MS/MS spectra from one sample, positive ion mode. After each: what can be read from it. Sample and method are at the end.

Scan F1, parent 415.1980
81.071 6 C6H9+
87.045 15 C4H7O2+
91.055 4
93.071 4
95.050 8 C6H7O+
95.086 4 C7H11+
99.045 5 C5H7O2+
105.070 6 C8H9+
109.065 11 C7H9O+
115.039 100 C5H7O3+
119.086 6 C9H11+
123.044 4 C7H7O2+
123.081 23 C8H11O+
125.024 4
147.081 6 C10H11O+
149.096 4
151.076 4
155.070 22 C8H11O3+
165.091 11 C10H13O2+
169.086 38 C9H13O3+
181.049 12 C9H9O4+
187.097 7 C9H15O4+
193.085 7
211.095 6
337.166 4
365.160 11 C19H25O7+
379.175 9 C20H27O7+
397.186 20 C20H29O8+
Interpretation: Tentative composition C20H31O9+. This scan alone may not settle the call. Eluted at 3.9 min.

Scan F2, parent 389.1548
81.070 2 C6H9+
91.055 2 C7H7+
97.029 1 C5H5O2+
105.070 2 C8H9+
107.086 2 C8H11+
109.066 2 C7H9O+
109.102 2 C8H13+
115.040 2 C5H7O3+
121.066 1 C8H9O+
161.096 2 C11H13O+
207.100 2 C10H16NaO3+
209.079 2 C9H14NaO4+
235.095 1 C11H16NaO4+
245.079 5 C12H14NaO4+
257.080 2 C13H14NaO4+
259.097 3 C15H15O4+
261.111 3 C13H18NaO4+
313.104 2 C16H18NaO5+
329.128 3
339.124 3
343.117 2 C17H20NaO6+
347.138 2
357.094 3
357.133 18 C18H22NaO6+
371.109 2
371.148 23 C19H24NaO6+
371.186 9
389.157 100 precursor
Interpretation: Tentative composition C19H26NaO7+. Eluted at 3.9 min.

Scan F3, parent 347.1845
81.071 5 C6H9+
87.045 6 C4H7O2+
91.055 5 C7H7+
93.071 4 C7H9+
95.050 6 C6H7O+
95.086 4 C7H11+
105.071 4 C8H9+
107.050 5 C7H7O+
109.065 6 C7H9O+
111.045 4 C6H7O2+
113.061 4 C6H9O2+
115.039 18 C5H7O3+
117.071 4 C9H9+
121.066 5 C8H9O+
129.071 4 C10H9+
135.081 5 C9H11O+
147.045 5 C9H7O2+
147.081 5 C10H11O+
149.060 4 C9H9O2+
159.081 5 C11H11O+
163.076 5 C10H11O2+
175.076 4 C11H11O2+
213.092 4 C14H13O2+
311.161 6
315.123 6
329.138 7
329.174 30 C20H25O4+
347.185 100 precursor
Interpretation: Tentative composition C20H27O5+. The call may need more than this one scan. Eluted at 3.9 min.

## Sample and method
Organism: Stachytarpheta cayennensis
Instrument: Q Exactive
Sample: method: C18 reverse phase, positive mode, Q Exactive; latitude and longitude as deposited: 21.64 N, 158.07 W; material: plant; extract: methanol-water (4:1)
Dataset: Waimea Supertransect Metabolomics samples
